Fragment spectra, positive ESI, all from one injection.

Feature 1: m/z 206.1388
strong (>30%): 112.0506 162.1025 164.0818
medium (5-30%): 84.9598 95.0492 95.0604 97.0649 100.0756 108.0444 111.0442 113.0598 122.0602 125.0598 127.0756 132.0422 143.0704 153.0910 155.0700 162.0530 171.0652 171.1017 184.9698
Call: Tentative composition C9H20NO4+. RT 26 s.

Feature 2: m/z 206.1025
strong (>30%): 125.0599 [C7H9O2+ (CH7NO3 lost)] 143.0705 [C7H11O3+ (CH5NO2 lost)] 162.0549 171.0652 [C8H11O4+ (H2O + NH3 lost)]
medium (5-30%): 58.0656 81.0336 [C5H5O+] 81.0701 [C6H9+] 87.0441 [C4H7O2+] 95.0491 [C6H7O+] 97.0648 [C6H9O+] 107.0491 [C7H7O+ (CH9NO4 lost)] 113.0596 [C6H9O2+ (C2H7NO3 lost)] 115.0391 [C5H7O3+ (C3H9NO2 lost)] 120.0810 126.0634 134.0602 135.0444 [C8H7O2+ (H9NO3 lost)] 153.0547 [C8H9O3+ (2 H2O + NH3 lost)] 163.0580 171.1015 172.0688 189.0760 [C8H13O5+ (NH3 lost)]
Call: Ion C8H16NO5+, likely [M+NH4]+ of C8H12O5; structure open. Estimated probability 0.97. RT 31 s.

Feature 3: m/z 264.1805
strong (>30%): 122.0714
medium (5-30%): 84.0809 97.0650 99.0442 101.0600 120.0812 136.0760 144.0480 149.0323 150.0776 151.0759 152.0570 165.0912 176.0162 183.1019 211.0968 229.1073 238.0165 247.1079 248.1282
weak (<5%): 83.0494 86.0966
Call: Tentative composition C12H26NO5+. This ion alone may not settle the call. RT 31 s.

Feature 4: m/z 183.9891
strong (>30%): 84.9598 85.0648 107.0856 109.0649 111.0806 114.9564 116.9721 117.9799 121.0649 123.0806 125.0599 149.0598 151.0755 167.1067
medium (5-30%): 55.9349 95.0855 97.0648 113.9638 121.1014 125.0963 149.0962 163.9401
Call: Formula: undetermined. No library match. RT 67 s.

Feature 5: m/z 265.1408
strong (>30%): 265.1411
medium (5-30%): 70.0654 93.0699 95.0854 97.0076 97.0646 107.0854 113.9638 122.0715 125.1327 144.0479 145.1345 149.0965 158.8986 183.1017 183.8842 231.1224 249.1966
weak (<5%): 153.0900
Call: Small ions: 125.1327 C9H17+, 122.0715 C6H8N3+, 107.0854 C8H11+, 97.0646 C6H9O+, 95.0854 C7H11+, 93.0699 C7H9+, 70.0654 C4H8N+. Possible markers: 70.0654 (proline immonium). Formula: undetermined. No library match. RT 69 s.

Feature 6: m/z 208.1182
strong (>30%): 127.0756 [C7H11O2+ (CH7NO3 lost)] 155.1068
medium (5-30%): 59.0496 [C3H7O+] 70.0654 71.0495 [C4H7O+] 81.0700 [C6H9+] 84.9597 87.0441 [C4H7O2+] 95.0491 [C6H7O+] 96.0443 103.0754 [C5H11O2+] 107.0854 109.0649 [C7H9O+ (CH9NO4 lost)] 109.1012 111.0806 [C7H11O+ (CH7NO4 lost)] 145.0860 [C7H13O3+ (CH5NO2 lost)] 149.0963 151.0755 156.1102 173.0810 [C8H13O4+ (H2O + NH3 lost)] 181.0971 184.9695
Call: Ion C8H18NO5+, likely [M+NH4]+ of C8H14O5; structure open. Estimated probability 0.89. RT 80 s.

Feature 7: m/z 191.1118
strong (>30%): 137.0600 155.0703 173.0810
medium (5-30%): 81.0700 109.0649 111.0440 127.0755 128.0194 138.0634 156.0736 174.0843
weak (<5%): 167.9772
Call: Formula: undetermined. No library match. RT 91 s.

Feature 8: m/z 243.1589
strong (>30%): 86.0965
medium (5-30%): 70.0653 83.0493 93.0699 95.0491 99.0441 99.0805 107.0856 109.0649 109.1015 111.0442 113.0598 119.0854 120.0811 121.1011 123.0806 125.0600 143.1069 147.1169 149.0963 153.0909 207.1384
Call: Losses from the precursor: 2 H2O to 207.1384. Small ions: 143.1069 C8H15O2+, 125.0600 C7H9O2+, 123.0806 C8H11O+, 121.1011 C9H13+, 120.0811 C8H10N+, 113.0598 C6H9O2+, 111.0442 C6H7O2+, 109.1015 C8H13+, 109.0649 C7H9O+, 107.0856 C8H11+, 99.0805 C6H11O+, 99.0441 C5H7O2+, 95.0491 C6H7O+, 93.0699 C7H9+, 86.0965 C5H12N+, 83.0493 C5H7O+, 70.0653 C4H8N+. Possible markers: 86.0965 (leucine or isoleucine immonium). Formula: undetermined. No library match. RT 96 s.

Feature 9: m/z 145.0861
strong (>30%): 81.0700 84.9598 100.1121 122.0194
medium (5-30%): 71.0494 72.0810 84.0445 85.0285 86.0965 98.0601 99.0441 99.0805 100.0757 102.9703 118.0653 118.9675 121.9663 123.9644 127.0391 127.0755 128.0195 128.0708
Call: Losses from the precursor: CH2O2 to 99.0805, C2H6O to 99.0441, CH2O2 + H2O to 81.0700. Small ions: 127.0755 C7H11O2+, 100.0757 C5H10NO+, 99.0805 C6H11O+, 99.0441 C5H7O2+, 98.0601 C5H8NO+, 85.0285 C4H5O2+, 84.0445 C4H6NO+, 81.0700 C6H9+, 72.0810 C4H10N+, 71.0494 C4H7O+. Formula: undetermined. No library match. RT 99 s.

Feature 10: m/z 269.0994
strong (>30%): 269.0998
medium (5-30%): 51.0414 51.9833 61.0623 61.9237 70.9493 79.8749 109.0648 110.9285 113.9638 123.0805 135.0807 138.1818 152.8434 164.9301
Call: Tentative composition C11H18NaO6+. This ion alone may not settle the call. RT 101 s.

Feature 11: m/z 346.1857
strong (>30%): 107.0492 [C7H7O+] 153.0547 [C8H9O3+] 185.0810 [C9H13O4+]
medium (5-30%): 85.0285 [C4H5O2+] 89.0597 [C4H9O2+] 90.0630 97.0284 [C5H5O2+] 125.0599 [C7H9O2+] 127.0391 [C6H7O3+] 133.0861 [C6H13O3+] 134.0892 145.0497 [C6H9O4+] 149.0962 [C10H13O+] 154.0629 170.0573 186.0843 328.2041
weak (<5%): 108.0525
Call: [M+NH4]+ of C16H24O7; probably CC(O)CCc1ccc(OC2OC(CO)C(O)C(O)C2O)cc1 or a near isomer. Estimated probability 0.76. RT 132 s.
Ranked candidates for C16H24O7 [M+NH4]+: Rhododendrin, CC(CCc1ccc(O)cc1)OC1OC(CO)C(O)C(O)C1O 0.30; CC(O)CCc1ccc(OC2OC(CO)C(O)C(O)C2O)cc1 0.14; not listed 0.56

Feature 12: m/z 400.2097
strong (>30%): 104.1071 [C5H14NO+] 184.0737 [C5H15NO4P+]
medium (5-30%): 84.0809 [C5H10N+] 85.0285 [C4H5O2+] 86.0965 [C5H12N+] 129.0548 [C6H9O3+] 185.0771 383.2034 400.2096 [C16H35NO8P+ (precursor)]
weak (<5%): 91.8898 145.0493 [C6H9O4+] 382.1973
Call: Tentatively the lipid LPC 8:0;O (C16H34NO8P, [M+H]+). Estimated probability 0.61. RT 137 s.

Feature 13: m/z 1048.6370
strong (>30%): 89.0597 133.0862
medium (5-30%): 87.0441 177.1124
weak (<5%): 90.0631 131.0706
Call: Small ions: 133.0862 C6H13O3+, 89.0597 C4H9O2+, 87.0441 C4H7O2+. Possible markers: 133.0862 (polyethylene glycol unit), 89.0597 (polyethylene glycol unit). Formula: undetermined. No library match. RT 192 s.
